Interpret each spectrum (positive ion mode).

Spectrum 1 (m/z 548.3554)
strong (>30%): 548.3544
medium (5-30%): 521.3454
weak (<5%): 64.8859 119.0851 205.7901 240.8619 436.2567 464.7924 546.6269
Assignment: Precursor loses HCN to 521.3454. Small ions: 119.0851 C9H11+. Formula: undetermined. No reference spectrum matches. CE 27.5.

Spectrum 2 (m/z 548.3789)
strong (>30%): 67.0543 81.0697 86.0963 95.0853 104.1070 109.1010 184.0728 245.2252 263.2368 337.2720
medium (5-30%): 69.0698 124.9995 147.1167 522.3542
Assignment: Small ions: 147.1167 C11H15+, 109.1010 C8H13+, 104.1070 C5H14NO+, 95.0853 C7H11+, 86.0963 C5H12N+, 81.0697 C6H9+, 69.0698 C5H9+, 67.0543 C5H7+. Candidate ion formulas, none certain: C28H54NO9+ (score 0.77, explains 92%). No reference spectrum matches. CE 27.5.

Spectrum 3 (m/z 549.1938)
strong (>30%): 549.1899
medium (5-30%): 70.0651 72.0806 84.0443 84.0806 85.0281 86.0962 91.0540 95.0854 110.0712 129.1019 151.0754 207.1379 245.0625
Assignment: Small ions: 129.1019 C6H13N2O+, 110.0712 C5H8N3+, 86.0962 C5H12N+, 85.0281 C4H5O2+, 84.0806 C5H10N+, 84.0443 C4H6NO+, 72.0806 C4H10N+, 70.0651 C4H8N+. Formula: undetermined. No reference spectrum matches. CE 27.5.

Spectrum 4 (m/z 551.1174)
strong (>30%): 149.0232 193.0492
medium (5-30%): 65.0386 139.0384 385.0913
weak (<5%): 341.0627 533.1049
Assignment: Likely O=C(O)c1ccc(C(=O)OCCOC(=O)c2ccc(C(=O)OCCOC(=O)c3ccc(C(=O)O)cc3)cc2)cc1 (C28H22O12, [M+H]+). Class: Carboxylic acids and derivatives. (p = 0.74). CE 27.5.
Structure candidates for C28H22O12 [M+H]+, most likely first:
  O=C(O)c1ccc(C(=O)OCCOC(=O)c2ccc(C(=O)OCCOC(=O)c3ccc(C(=O)O)cc3)cc2)cc1, p=0.74
  not listed, p=0.26

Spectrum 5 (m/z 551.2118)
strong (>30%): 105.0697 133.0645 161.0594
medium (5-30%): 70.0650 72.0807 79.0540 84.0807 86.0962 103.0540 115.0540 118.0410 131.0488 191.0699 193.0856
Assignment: Small ions: 115.0540 C9H7+, 105.0697 C8H9+, 103.0540 C8H7+, 86.0962 C5H12N+, 84.0807 C5H10N+, 79.0540 C6H7+, 72.0807 C4H10N+, 70.0650 C4H8N+. Formula: undetermined. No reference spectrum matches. CE 27.5.

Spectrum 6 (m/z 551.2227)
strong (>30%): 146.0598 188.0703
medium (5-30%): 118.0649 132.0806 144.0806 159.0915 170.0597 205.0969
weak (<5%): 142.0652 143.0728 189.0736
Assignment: Small ions: 159.0915 C10H11N2+, 144.0806 C10H10N+, 132.0806 C9H10N+, 118.0649 C8H8N+. Candidate ion formulas, none certain: C26H35N2O11+ (score 0.45, explains 94%). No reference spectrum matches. CE 27.5.

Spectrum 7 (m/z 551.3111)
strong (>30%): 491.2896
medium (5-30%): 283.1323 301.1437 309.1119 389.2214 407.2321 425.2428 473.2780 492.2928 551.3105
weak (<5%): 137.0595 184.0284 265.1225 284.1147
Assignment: Precursor loses C2H4O2 to 491.2896. Fragments: 491.2896 C30H39N2O4+, 425.2428 C25H33N2O4+, 407.2321 C25H31N2O3+, 283.1323 C18H19O3+. Best ion formula, uncertain: C32H43N2O6+. (p = 0.65). CE 27.5.

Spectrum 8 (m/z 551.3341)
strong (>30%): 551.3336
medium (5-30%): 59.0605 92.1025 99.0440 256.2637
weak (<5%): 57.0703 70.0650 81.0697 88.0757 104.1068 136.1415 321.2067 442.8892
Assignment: Small ions: 104.1068 C5H14NO+, 99.0440 C5H7O2+, 88.0757 C4H10NO+, 81.0697 C6H9+, 70.0650 C4H8N+, 59.0605 C2H7N2+, 57.0703 C4H9+. Formula: undetermined. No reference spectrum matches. CE 27.5.

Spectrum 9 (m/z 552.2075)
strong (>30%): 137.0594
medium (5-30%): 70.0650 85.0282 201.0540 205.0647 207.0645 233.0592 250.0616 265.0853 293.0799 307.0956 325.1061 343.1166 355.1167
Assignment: Peaks explained: 325.1061 C19H17O5+, 137.0594 C8H9O2+. Tentatively Aegineoside, COc1cc(C2Oc3c(OC)cc(C=CC(=O)O)cc3C2CO)ccc1OC1OC(CO)C(O)C(O)C1O or a related isomer (C26H30O12, [M+NH4]+). Class: 2-arylbenzofuran flavonoids. (p = 0.51). CE 27.5.

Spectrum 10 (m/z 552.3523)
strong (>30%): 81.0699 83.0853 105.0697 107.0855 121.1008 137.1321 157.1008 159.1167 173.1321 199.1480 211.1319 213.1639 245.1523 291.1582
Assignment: Best ion formula, uncertain: C30H50NO8+. (p = 0.77). CE 27.5.

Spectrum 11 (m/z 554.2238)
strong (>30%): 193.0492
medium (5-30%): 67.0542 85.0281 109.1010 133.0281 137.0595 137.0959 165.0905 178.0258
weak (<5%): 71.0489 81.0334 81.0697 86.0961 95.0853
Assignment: C26H36NO12+; most likely C26H32O12 as [M+NH4]+. No structure assigned. (p = 0.81). CE 27.5.

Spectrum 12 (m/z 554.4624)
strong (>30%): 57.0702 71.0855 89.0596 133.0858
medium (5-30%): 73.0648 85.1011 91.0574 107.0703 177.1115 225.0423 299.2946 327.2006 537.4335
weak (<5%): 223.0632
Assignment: Fragments: 537.4335 C29H61O8+, 85.1011 C6H13+, 71.0855 C5H11+, 57.0702 C4H9+. Tentatively CCCCCCCCCCCCCCCOCCOCCOCCOCCOCCOCCOCCO or a related isomer (C29H60O8, [M+NH4]+). (p = 0.62). CE 27.5.
Structure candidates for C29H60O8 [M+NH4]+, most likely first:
  CCCCCCCCCCCCCCCOCCOCCOCCOCCOCCOCCOCCO, p=0.62
  not listed, p=0.38

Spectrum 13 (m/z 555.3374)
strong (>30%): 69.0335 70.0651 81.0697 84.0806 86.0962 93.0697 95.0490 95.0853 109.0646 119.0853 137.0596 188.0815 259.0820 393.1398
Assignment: Small ions: 119.0853 C9H11+, 109.0646 C7H9O+, 95.0853 C7H11+, 95.0490 C6H7O+, 93.0697 C7H9+, 84.0806 C5H10N+, 81.0697 C6H9+, 70.0651 C4H8N+. Formula: undetermined. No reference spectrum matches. CE 27.5.

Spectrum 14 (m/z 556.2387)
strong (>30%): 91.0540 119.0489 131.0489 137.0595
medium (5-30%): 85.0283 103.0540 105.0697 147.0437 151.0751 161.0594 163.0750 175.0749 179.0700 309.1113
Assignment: Assigned ions: 137.0595 C8H9O2+, 119.0489 C8H7O+. Tentatively COc1cc(C(OC2OC(CO)C(O)C(O)C2O)C(CO)Oc2ccc(C=CCO)cc2OC)ccc1O or a related isomer (C26H34O12, [M+NH4]+). (p = 0.52). CE 27.5.
Structure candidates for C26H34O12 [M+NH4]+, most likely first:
  Citrusin A, COc1cc(C=CCO)ccc1OC(CO)C(O)c1ccc(OC2OC(CO)C(O)C(O)C2O)c(OC)c1, p=0.30
  COc1ccc(C(OC2OC(CO)C(O)C(O)C2O)C(CO)Oc2ccc(C=CCO)cc2OC)cc1O, p=0.13
  COc1cc(C(OC2OC(CO)C(O)C(O)C2O)C(CO)Oc2ccc(C=CCO)cc2OC)ccc1O, p=0.11
  COc1cc(C(O)C(CO)Oc2ccc(C=CCOC3OC(CO)C(O)C(O)C3O)cc2OC)ccc1O, p=0.07
  COc1cc(C(O)C(COC2OC(CO)C(O)C(O)C2O)Oc2ccc(C=CCO)cc2OC)ccc1O, p=0.07
  not listed, p=0.32

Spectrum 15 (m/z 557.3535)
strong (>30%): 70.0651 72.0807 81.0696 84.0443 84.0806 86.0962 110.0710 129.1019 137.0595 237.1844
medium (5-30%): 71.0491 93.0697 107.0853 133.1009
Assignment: Small ions: 129.1019 C6H13N2O+, 110.0710 C5H8N3+, 86.0962 C5H12N+, 84.0806 C5H10N+, 84.0443 C4H6NO+, 81.0696 C6H9+, 72.0807 C4H10N+, 70.0651 C4H8N+. Candidate ion formulas, none certain: C27H49N4O8+ (score 0.35, explains 100%). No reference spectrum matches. CE 27.5.

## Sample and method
Study organism: Manihot esculenta
Mass spectrometer: Q Exactive
Dataset: Reference metabolome of Manihot esculenta, several tissues, redundant spectra removed
